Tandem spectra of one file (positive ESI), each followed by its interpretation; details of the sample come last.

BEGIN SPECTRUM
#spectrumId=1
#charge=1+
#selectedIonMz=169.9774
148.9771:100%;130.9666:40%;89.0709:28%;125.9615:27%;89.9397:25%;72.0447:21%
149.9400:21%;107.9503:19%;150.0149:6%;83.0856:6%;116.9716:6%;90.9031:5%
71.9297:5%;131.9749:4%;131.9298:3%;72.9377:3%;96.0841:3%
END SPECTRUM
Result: Likely inorganic or metal-containing ion. (p = 0.80). Elutes at 1.5 min.

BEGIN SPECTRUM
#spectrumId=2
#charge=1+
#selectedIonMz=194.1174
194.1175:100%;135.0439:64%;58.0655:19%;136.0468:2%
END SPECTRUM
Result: [M]+ of C11H16NO2; best candidate, uncertain: (4-carboxyphenyl)methyl-trimethylazanium, C[N+](C)(C)Cc1ccc(C(=O)O)cc1. (p = 0.58). Elutes at 1.6 min.
Candidates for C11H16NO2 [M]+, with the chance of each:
- (4-carboxyphenyl)methyl-trimethylazanium, C[N+](C)(C)Cc1ccc(C(=O)O)cc1: 0.58
- (3-carboxyphenyl)methyl-trimethylazanium, C[N+](C)(C)Cc1cccc(C(=O)O)c1: 0.06
- something else: 0.36
Assigned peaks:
- 58.0655: C3H8N+
- 135.0439: C8H7O2+
- 194.1175: C11H16NO2+ precursor

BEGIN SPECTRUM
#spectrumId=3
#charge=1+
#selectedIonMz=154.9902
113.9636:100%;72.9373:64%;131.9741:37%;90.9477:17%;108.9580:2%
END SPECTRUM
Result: Likely inorganic or metal-containing ion. (p = 0.80). Elutes at 1.7 min.

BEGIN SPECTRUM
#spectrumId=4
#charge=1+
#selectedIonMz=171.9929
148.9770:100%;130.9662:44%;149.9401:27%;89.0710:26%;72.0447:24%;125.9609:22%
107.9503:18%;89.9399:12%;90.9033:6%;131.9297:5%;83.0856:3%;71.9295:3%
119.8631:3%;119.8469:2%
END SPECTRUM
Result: Likely inorganic or metal-containing ion. (p = 0.80). Elutes at 1.8 min.

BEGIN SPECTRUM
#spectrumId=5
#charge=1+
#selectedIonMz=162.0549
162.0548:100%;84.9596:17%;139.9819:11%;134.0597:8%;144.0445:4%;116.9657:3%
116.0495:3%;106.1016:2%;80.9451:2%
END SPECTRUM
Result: Tentative composition C9H8NO2+. Elutes at 1.8 min.

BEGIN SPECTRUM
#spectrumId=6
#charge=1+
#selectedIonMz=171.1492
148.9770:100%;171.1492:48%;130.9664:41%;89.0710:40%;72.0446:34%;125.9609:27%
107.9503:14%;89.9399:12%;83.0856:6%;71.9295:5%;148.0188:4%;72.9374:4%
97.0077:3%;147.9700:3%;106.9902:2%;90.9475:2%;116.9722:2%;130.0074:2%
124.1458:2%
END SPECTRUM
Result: Tentative composition C9H19N2O+. Some main peaks are unassigned, so the spectrum may be mixed. Elutes at 1.8 min.

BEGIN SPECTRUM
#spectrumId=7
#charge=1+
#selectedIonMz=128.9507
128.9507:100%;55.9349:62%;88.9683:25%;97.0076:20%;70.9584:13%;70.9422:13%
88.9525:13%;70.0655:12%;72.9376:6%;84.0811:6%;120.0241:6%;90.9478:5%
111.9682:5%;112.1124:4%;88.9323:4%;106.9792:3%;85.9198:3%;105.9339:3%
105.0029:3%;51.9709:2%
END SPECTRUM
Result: Likely inorganic or metal-containing ion. (p = 0.80). Elutes at 1.9 min.

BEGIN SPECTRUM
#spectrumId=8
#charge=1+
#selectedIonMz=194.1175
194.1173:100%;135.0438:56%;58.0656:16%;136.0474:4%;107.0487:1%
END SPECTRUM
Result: [M]+ of C11H16NO2; best candidate, uncertain: (4-carboxyphenyl)methyl-trimethylazanium, C[N+](C)(C)Cc1ccc(C(=O)O)cc1. (p = 0.58). Elutes at 2.0 min.
Candidates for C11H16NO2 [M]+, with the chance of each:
- (4-carboxyphenyl)methyl-trimethylazanium, C[N+](C)(C)Cc1ccc(C(=O)O)cc1: 0.58
- (3-carboxyphenyl)methyl-trimethylazanium, C[N+](C)(C)Cc1cccc(C(=O)O)c1: 0.06
- something else: 0.36
Assigned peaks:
- 58.0656: C3H8N+
- 135.0438: C8H7O2+
- 194.1173: C11H16NO2+ precursor

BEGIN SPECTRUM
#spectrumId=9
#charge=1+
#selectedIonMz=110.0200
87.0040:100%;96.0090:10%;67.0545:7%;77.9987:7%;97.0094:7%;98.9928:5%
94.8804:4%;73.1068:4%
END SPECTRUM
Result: Reads as magnesium adduct ion (MgC2H4N3O+). A better scan would help confirm this. (p = 0.90). Elutes at 2.0 min.

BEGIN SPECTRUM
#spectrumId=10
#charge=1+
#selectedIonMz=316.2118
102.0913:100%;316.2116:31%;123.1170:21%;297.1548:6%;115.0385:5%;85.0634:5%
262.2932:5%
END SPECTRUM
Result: Ion C16H30NO5+, likely [M+H]+ of C16H29NO5; structure open. Likely class: Fatty Acyls. (p = 0.89). Elutes at 2.0 min.
Candidates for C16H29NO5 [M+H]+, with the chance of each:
- COC(=O)CCC(=O)OCCN1C(C)(C)CC(O)CC1(C)C: 0.11
- CC1(C)CC(OC(=O)CCCC(=O)O)CC(C)(C)N1CCO (in silico): 0.03
- COC(=O)CCC(=O)OC1CC(C)(C)N(CCO)C(C)(C)C1 (in silico): 0.03
- something else: 0.83
Assigned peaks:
- 102.0913: C5H12NO+
- 115.0385: C5H7O3+
- 123.1170: C9H15+
- 316.2116: C16H30NO5+ precursor

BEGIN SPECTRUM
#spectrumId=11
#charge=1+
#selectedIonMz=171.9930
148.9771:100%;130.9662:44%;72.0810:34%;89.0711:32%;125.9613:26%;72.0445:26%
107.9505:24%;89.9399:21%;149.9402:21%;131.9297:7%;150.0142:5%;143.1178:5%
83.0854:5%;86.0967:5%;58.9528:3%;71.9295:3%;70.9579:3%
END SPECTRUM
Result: Likely inorganic or metal-containing ion. (p = 0.80). Elutes at 2.1 min.

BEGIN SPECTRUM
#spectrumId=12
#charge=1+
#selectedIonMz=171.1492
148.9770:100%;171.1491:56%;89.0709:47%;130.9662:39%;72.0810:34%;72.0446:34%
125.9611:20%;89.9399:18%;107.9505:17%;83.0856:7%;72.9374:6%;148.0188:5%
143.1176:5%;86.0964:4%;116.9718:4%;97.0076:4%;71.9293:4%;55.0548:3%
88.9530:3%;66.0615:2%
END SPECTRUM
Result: Tentative composition C9H19N2O+. Some main peaks are unassigned, so the spectrum may be mixed. Elutes at 2.2 min.

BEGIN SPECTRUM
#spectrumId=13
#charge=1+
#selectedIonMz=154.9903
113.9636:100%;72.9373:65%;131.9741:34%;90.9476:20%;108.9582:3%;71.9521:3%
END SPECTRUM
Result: Likely inorganic or metal-containing ion. (p = 0.80). Elutes at 2.4 min.

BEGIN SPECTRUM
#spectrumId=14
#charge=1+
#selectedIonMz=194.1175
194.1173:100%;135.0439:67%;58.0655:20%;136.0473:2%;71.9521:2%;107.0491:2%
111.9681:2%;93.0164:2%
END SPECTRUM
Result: [M]+ of C11H16NO2; best candidate, uncertain: (4-carboxyphenyl)methyl-trimethylazanium, C[N+](C)(C)Cc1ccc(C(=O)O)cc1. (p = 0.58). Elutes at 2.5 min.
Candidates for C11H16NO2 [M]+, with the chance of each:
- (4-carboxyphenyl)methyl-trimethylazanium, C[N+](C)(C)Cc1ccc(C(=O)O)cc1: 0.58
- (3-carboxyphenyl)methyl-trimethylazanium, C[N+](C)(C)Cc1cccc(C(=O)O)c1: 0.06
- something else: 0.36
Assigned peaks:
- 58.0655: C3H8N+
- 135.0439: C8H7O2+
- 194.1173: C11H16NO2+ precursor

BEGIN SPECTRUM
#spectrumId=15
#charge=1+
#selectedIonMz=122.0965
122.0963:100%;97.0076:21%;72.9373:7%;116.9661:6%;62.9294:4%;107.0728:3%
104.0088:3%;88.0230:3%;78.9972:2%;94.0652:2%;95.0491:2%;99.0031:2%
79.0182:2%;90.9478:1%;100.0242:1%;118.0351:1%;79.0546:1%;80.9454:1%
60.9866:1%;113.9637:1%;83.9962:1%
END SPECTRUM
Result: The ion is C8H12N+. A better scan would help confirm this. Elutes at 2.5 min.

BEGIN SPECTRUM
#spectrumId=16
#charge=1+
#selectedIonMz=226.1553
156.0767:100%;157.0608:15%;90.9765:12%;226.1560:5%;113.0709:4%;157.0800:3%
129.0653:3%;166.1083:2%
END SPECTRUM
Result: Ion C11H20N3O2+, likely [M+H]+ of C11H19N3O2; structure open. A better scan would help confirm this. (p = 0.86). Elutes at 2.5 min.
Candidates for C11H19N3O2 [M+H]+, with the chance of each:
- CCCC(C)C1(CC)C(=N)NC(O)=NC1=O: 0.31
- something else: 0.69
Assigned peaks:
- 113.0709: C5H9N2O+
- 156.0767: C6H10N3O2+
- 226.1560: C11H20N3O2+ precursor

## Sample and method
Organism: Rattus
MS platform: Q Exactive
Preparation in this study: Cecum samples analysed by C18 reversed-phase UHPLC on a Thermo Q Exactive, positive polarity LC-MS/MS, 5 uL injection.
Material: cecum
Method: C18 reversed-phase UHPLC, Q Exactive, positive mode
Title: SEED - Rat Cecum
MassIVE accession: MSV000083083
